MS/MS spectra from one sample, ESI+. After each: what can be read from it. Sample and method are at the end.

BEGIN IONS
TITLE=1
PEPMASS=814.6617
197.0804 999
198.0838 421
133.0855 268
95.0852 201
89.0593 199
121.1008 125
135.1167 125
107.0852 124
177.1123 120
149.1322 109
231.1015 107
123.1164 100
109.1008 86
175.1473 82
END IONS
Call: Small ions: 149.1322 C11H17+, 135.1167 C10H15+, 123.1164 C9H15+, 121.1008 C9H13+, 109.1008 C8H13+, 107.0852 C8H11+, 95.0852 C7H11+, 89.0593 C4H9O2+. Often a marker: 89.0593 (polyethylene glycol unit); isomers are possible. The spectrum may be mixed. It comes off at 10.6 min. CE 35.

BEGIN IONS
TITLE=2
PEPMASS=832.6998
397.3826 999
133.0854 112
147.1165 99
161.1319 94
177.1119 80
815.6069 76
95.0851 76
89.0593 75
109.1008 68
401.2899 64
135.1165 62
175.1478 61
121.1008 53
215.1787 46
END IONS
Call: Likely Sitoindoside I, CCCCCCCCCCCCCCCC(=O)OCC1OC(OC2CCC3(C)C(=CCC4C3CCC3(C)C(C(C)CCC(CC)C(C)C)CCC43)C2)C(O)C(O)C1O or a close isomer (C51H90O7, [M+NH4]+). Likely class: Steroids and steroid derivatives. It comes off at 10.6 min. CE 35.
Candidates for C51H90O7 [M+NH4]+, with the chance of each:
Sitoindoside I, CCCCCCCCCCCCCCCC(=O)OCC1OC(OC2CCC3(C)C(=CCC4C3CCC3(C)C(C(C)CCC(CC)C(C)C)CCC43)C2)C(O)C(O)C1O 0.36
CCCCCCCCCCCCCCCC(=O)OC1C(OC2CCC3(C)C(=CCC4C3CCC3(C)C(C(C)CCC(CC)C(C)C)CCC43)C2)OC(CO)C(O)C1O 0.03
other 0.61
Assigned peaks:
401.2899 C22H41O6+
397.3826 C29H49+
215.1787 C16H23+
175.1478 C13H19+
161.1319 C12H17+
147.1165 C11H15+
135.1165 C10H15+
121.1008 C9H13+
109.1008 C8H13+
95.0851 C7H11+

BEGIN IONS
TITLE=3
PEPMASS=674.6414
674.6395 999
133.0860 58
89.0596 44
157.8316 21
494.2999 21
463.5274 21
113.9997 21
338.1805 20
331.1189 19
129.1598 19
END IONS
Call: The ion is C42H85NNaO3+. Another ion of the same compound would help confirm this. It comes off at 10.8 min. CE 35.

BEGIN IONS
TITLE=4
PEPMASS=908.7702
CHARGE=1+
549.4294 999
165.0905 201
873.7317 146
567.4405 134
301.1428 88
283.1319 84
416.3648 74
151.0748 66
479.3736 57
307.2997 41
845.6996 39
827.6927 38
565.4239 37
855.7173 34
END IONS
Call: Tentative composition C58H102NO6+. It comes off at 10.8 min. CE 35.
Assigned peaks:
873.7317 C58H97O5+ loss of H2O + NH3
567.4405 C37H59O4+
549.4294 C37H57O3+
307.2997 C21H39O+
301.1428 C18H21O4+
283.1319 C18H19O3+
165.0905 C10H13O2+
151.0748 C9H11O2+

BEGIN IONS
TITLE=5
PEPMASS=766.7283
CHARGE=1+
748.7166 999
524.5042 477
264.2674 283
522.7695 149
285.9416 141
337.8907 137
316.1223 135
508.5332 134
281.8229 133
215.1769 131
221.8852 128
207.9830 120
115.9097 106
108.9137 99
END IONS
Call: Likely formula C48H95NO5 ([M+H]+, ion C48H96NO5+). It comes off at 10.9 min. CE 35.
Assigned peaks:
748.7166 C48H94NO4+ loss of H2O
524.5042 C33H66NO3+
264.2674 C18H34N+

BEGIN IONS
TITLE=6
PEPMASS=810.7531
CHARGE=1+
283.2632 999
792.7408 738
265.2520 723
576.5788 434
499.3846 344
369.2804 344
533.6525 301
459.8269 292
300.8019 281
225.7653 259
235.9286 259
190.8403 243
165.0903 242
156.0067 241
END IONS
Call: The ion is C50H100NO6+. It comes off at 10.8 min. CE 35.

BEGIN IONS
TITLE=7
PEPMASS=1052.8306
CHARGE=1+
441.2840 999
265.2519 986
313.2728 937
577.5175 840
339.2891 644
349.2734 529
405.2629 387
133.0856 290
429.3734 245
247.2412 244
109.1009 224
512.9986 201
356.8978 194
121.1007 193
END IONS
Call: Small ions: 121.1007 C9H13+, 109.1009 C8H13+. It comes off at 10.7 min. CE 35.

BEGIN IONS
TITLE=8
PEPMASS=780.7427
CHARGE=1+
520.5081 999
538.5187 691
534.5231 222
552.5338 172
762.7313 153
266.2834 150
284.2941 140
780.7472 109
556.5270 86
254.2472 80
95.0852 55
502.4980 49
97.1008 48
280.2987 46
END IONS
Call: Tentatively CCCCCCCCCCCCCCCC(O)C(CO)NC(=O)CC(CCCCCCCCCCCCC)OC(=O)CCCCCCCCCCCCCC or a related isomer (C49H97NO5, [M+H]+). Likely class: Fatty Acyls. It comes off at 10.8 min. CE 35.
Candidates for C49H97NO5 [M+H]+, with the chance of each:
CCCCCCCCCCCCCCCC(O)C(CO)NC(=O)CC(CCCCCCCCCCCCC)OC(=O)CCCCCCCCCCCCCC 0.64
CCCCCCCCCCCCCCCC(O)C(CO)NC(=O)CCCCCCCCCCCCCCCOC(=O)CCCCCCCCCCCCCC 0.08
other 0.28
Assigned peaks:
780.7472 precursor
762.7313 C49H96NO4+ loss of H2O
556.5270 C34H70NO4+
552.5338 C35H70NO3+
538.5187 C34H68NO3+
534.5231 C35H68NO2+
520.5081 C34H66NO2+
284.2941 C18H38NO+
280.2987 C19H38N+
266.2834 C18H36N+
254.2472 C16H32NO+
97.1008 C7H13+
95.0852 C7H11+

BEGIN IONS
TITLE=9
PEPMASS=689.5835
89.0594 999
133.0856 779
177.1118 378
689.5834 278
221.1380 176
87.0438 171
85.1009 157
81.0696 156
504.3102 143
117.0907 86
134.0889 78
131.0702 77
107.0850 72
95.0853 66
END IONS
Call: Small ions: 131.0702 C6H11O3+, 117.0907 C6H13O2+, 107.0850 C8H11+, 95.0853 C7H11+, 89.0594 C4H9O2+, 87.0438 C4H7O2+, 85.1009 C6H13+, 81.0696 C6H9+. Often a marker: 89.0594 (polyethylene glycol unit); isomers are possible. The spectrum may be mixed. It comes off at 10.8 min. CE 35.

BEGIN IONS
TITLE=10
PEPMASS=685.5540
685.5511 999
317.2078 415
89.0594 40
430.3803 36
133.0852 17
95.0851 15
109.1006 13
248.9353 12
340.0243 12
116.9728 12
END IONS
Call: Likely formula C45H74O3 ([M+Na]+, ion C45H74NaO3+). Likely class: Steroids and steroid derivatives. A better scan would help confirm this. It comes off at 10.6 min. CE 35.
Assigned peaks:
685.5511 precursor
317.2078 C18H30NaO3+

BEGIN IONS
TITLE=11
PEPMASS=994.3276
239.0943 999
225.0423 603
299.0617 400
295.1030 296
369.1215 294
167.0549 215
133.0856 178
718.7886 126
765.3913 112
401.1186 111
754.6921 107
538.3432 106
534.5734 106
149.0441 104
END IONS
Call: Reads as siloxane background ion. A better scan would help confirm this. The spectrum may be mixed. It comes off at 10.8 min. CE 35.

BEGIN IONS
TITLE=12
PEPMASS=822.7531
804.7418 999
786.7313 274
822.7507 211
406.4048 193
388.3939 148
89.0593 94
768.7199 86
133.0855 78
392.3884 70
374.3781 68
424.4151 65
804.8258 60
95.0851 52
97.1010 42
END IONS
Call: Tentatively the lipid Cer 51:2;O5 (C51H99NO6, [M+H]+). It comes off at 10.7 min. CE 35.
Assigned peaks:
822.7507 precursor
804.7418 C51H98NO5+ loss of H2O
786.7313 C51H96NO4+ loss of 2 H2O
768.7199 C51H94NO3+ loss of 3 H2O
424.4151 C27H54NO2+
392.3884 C26H50NO+
388.3939 C27H50N+
374.3781 C26H48N+
97.1010 C7H13+
95.0851 C7H11+

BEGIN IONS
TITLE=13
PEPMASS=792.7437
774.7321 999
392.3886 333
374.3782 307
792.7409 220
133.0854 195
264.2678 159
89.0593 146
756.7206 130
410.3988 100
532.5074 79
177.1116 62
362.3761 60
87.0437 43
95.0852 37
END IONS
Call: Tentatively the lipid Cer 50:2;O4 (C50H97NO5, [M+H]+). The spectrum may be mixed. It comes off at 10.8 min. CE 35.
Assigned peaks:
792.7409 precursor
774.7321 C50H96NO4+ loss of H2O
756.7206 C50H94NO3+ loss of 2 H2O
532.5074 C35H66NO2+
410.3988 C26H52NO2+
392.3886 C26H50NO+
374.3782 C26H48N+
362.3761 C25H48N+
264.2678 C18H34N+
87.0437 C4H7O2+

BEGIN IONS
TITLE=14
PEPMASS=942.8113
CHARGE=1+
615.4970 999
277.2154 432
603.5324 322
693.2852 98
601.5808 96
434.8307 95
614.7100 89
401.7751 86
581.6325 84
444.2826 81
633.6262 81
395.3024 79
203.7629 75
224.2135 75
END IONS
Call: Tentative composition C59H108NO7+. It comes off at 10.8 min. CE 35.
Assigned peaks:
615.4970 C39H67O5+
603.5324 C39H71O4+
277.2154 C18H29O2+

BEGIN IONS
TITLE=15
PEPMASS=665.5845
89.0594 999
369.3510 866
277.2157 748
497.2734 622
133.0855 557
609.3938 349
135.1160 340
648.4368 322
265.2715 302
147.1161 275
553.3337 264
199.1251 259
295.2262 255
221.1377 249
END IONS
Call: Likely formula C45H76O3 ([M+H]+, ion C45H77O3+). A better scan would help confirm this. It comes off at 10.8 min. CE 35.
Assigned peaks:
369.3510 C27H45+
295.2262 C18H31O3+
277.2157 C18H29O2+
147.1161 C11H15+
135.1160 C10H15+

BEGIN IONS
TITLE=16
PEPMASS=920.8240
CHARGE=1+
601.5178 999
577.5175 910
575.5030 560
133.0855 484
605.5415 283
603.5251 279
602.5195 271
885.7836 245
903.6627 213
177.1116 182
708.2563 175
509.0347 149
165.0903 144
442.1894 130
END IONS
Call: Tentative composition C57H110NO7+. It comes off at 10.8 min. CE 35.

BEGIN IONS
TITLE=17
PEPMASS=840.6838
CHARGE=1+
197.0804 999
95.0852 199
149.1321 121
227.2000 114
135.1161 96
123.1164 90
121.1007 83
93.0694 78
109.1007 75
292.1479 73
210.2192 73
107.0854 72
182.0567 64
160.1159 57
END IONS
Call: Small ions: 149.1321 C11H17+, 135.1161 C10H15+, 123.1164 C9H15+, 121.1007 C9H13+, 109.1007 C8H13+, 107.0854 C8H11+, 95.0852 C7H11+, 93.0694 C7H9+. It comes off at 10.7 min. CE 35.

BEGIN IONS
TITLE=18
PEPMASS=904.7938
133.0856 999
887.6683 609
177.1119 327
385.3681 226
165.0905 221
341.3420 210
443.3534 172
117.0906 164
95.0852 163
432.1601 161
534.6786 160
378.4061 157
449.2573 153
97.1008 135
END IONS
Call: Tentative composition C56H106NO7+. Likely class: Glycerolipids. A better scan would help confirm this. The spectrum may be mixed. It comes off at 10.8 min. CE 35.
Assigned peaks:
443.3534 C32H45N+•
385.3681 C27H47N+•
165.0905 C10H13O2+
117.0906 C6H13O2+
97.1008 C7H13+
95.0852 C7H11+

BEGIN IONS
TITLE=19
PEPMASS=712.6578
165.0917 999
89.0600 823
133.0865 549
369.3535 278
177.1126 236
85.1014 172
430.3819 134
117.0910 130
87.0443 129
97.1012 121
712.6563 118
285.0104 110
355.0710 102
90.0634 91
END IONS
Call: Small ions: 117.0910 C6H13O2+, 97.1012 C7H13+, 89.0600 C4H9O2+, 87.0443 C4H7O2+, 85.1014 C6H13+. Often a marker: 89.0600 (polyethylene glycol unit); isomers are possible. The spectrum may be mixed. It comes off at 10.8 min. CE 35.

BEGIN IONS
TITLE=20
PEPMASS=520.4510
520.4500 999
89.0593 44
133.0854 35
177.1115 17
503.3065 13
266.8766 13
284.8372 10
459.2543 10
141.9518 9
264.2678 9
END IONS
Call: Small ions: 89.0593 C4H9O2+. Often a marker: 89.0593 (polyethylene glycol unit); isomers are possible. It comes off at 10.7 min. CE 35.

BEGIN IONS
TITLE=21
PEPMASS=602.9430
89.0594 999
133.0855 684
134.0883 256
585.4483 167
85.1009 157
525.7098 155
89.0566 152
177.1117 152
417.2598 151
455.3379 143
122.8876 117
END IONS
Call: Small ions: 89.0594 C4H9O2+, 85.1009 C6H13+. Often a marker: 89.0594 (polyethylene glycol unit); isomers are possible. The spectrum may be mixed. It comes off at 10.6 min. CE 35.

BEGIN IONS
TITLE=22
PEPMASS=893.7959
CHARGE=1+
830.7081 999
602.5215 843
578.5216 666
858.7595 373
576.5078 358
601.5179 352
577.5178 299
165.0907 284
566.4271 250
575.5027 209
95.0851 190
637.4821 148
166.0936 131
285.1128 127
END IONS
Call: The ion is C55H106NO7+. The selected precursor is its M+1 isotope peak. It comes off at 10.8 min. CE 35.

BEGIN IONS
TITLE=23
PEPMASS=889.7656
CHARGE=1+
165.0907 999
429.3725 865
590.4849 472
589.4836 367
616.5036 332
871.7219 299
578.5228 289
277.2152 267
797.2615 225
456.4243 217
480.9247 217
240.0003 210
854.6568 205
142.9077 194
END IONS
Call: Tentative composition C55H102NO7+. The selected precursor is its M+1 isotope peak. The spectrum may be mixed. It comes off at 10.8 min. CE 35.

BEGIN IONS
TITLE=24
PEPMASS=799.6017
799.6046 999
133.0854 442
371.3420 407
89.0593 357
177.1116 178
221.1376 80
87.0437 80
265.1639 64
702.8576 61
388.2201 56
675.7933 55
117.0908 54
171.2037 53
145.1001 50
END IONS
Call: Small ions: 117.0908 C6H13O2+, 89.0593 C4H9O2+, 87.0437 C4H7O2+. Often a marker: 89.0593 (polyethylene glycol unit); isomers are possible. The spectrum may be mixed. It comes off at 10.7 min. CE 35.

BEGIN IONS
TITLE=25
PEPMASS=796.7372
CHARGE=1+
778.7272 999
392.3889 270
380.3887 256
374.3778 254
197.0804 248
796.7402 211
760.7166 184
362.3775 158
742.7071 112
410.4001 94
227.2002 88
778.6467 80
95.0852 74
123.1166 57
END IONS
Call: Tentatively the lipid Cer 49:1;O5 (C49H97NO6, [M+H]+). It comes off at 10.6 min. CE 35.
Assigned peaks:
796.7402 precursor
778.7272 C49H96NO5+ loss of H2O
760.7166 C49H94NO4+ loss of 2 H2O
742.7071 C49H92NO3+ loss of 3 H2O
392.3889 C26H50NO+
380.3887 C25H50NO+
374.3778 C26H48N+
362.3775 C25H48N+
227.2002 C14H27O2+
197.0804 C10H13O4+
123.1166 C9H15+
95.0852 C7H11+

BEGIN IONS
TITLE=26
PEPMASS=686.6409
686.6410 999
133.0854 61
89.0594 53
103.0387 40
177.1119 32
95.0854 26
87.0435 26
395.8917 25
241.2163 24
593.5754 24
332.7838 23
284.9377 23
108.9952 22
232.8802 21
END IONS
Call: Tentatively the lipid Cer 43:1;O2 (C43H85NO3, [M+Na]+). Another ion of the same compound would help confirm this. The spectrum may be mixed. It comes off at 10.7 min. CE 35.
Assigned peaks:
686.6410 precursor
241.2163 C15H29O2+
103.0387 C4H7O3+
95.0854 C7H11+
87.0435 C4H7O2+

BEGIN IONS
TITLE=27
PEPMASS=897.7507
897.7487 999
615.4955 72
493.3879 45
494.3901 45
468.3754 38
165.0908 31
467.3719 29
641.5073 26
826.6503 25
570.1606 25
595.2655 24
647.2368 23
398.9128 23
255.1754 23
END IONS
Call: The ion is C55H102NaO7+. A better scan would help confirm this. It comes off at 10.8 min. CE 35.

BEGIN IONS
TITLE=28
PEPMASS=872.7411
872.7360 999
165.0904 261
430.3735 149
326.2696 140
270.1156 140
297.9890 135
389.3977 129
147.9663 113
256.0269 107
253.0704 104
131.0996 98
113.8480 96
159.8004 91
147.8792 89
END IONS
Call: Tentative composition C55H99O7+. The selected precursor is its M+1 isotope peak. It comes off at 10.8 min. CE 35.

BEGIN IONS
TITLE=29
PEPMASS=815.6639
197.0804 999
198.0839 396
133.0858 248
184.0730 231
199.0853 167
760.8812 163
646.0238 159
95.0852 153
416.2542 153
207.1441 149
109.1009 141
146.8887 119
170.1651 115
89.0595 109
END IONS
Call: Small ions: 109.1009 C8H13+, 95.0852 C7H11+, 89.0595 C4H9O2+. The spectrum may be mixed. It comes off at 10.7 min. CE 35.

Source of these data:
Organism: Homo sapiens
Acquired on: Obitrap ID-X Tribrid
This injection: method: reversed-phase C18, positive ESI, lipidomics; material: tibial bone; clinical group: deceased body donor; decomposition stage: Skeletonised; time: 219 days post-mortem
Title: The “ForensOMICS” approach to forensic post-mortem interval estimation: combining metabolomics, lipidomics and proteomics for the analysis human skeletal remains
